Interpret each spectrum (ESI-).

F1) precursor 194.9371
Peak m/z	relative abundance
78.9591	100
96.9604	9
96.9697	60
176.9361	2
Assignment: Likely inorganic or metal-containing ion. The spectrum may be mixed. Elutes at 826 s. CE 60.

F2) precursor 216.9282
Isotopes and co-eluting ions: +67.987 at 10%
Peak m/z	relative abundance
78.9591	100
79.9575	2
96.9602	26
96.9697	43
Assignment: Likely inorganic or metal-containing ion. Elutes at 827 s. CE 60.

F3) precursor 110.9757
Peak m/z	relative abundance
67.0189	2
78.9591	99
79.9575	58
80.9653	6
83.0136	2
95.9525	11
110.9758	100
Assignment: Likely magnesium adduct ion: MgC3H3OS-. Elutes at 828 s. CE 60.

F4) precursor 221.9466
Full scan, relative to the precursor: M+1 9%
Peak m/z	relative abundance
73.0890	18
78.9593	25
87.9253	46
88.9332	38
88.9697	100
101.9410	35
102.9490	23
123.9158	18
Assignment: Likely inorganic or metal-containing ion. Elutes at 828 s. CE 60.

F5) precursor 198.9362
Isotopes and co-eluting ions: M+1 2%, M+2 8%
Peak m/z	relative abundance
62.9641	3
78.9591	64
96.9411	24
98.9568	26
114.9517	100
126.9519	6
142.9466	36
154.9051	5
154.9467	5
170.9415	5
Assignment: Likely inorganic or metal-containing ion. Elutes at 828 s. CE 60.

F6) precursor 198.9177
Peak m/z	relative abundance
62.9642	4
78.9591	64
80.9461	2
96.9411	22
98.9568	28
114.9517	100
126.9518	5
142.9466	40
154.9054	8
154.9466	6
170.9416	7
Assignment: Likely inorganic or metal-containing ion. The spectrum may be mixed. Elutes at 829 s. CE 60.

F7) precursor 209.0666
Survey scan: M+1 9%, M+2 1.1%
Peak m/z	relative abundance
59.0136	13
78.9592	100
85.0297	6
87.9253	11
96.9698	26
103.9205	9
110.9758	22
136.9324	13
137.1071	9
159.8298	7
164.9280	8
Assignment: The ion is C7H13O7-. Much of the strong signal is not assigned to this ion. Elutes at 829 s. CE 60.

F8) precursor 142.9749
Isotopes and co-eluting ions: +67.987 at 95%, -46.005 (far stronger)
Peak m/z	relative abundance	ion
54.9060	4
71.0139	9
78.9591	100	O3P- (CH2O2 + H2O lost)
85.0296	9
96.9697	51	H2O4P- (CH2O2 lost)
98.9394	8
114.9518	18
Assignment: Best ion formula, uncertain: CH4O6P-. Elutes at 829 s. CE 60.

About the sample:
Instrument: Thermo Q Exactive Orbitrap
This injection: run type: pooled QC; method: negative mode; material: Plant; chromatography: Reversed phase; ACQUITY UPLC BEH C18 (100 x 2.1mm,1.7um)
Project: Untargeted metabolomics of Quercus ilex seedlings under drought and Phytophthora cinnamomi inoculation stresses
